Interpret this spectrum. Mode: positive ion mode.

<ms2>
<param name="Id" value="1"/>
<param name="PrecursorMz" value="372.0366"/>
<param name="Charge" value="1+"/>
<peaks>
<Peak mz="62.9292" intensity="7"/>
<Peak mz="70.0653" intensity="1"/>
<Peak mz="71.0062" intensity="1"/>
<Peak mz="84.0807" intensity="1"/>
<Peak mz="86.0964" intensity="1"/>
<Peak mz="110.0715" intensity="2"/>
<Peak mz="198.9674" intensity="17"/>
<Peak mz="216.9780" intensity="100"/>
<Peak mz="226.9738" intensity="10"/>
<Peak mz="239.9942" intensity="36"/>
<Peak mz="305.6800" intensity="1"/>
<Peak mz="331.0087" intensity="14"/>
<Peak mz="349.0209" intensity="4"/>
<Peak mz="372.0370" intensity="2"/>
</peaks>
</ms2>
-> Candidate ion formulas, none certain: C12H15NNaO9S+ 0.16. Neutral losses: C5H8O4 to 239.9942. It comes off at 0.6 min.

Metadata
Sample origin: Mus musculus
Instrument: Q Exactive
Study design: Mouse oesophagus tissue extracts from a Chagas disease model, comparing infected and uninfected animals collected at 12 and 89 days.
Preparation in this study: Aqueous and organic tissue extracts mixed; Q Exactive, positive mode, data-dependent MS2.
Run details: material: oesophagus tissue; extract: aqueous and organic extracts mixed; method: Q Exactive, positive mode, ddMS2
Project: Mice GIMap Oesophagus Positive
Repository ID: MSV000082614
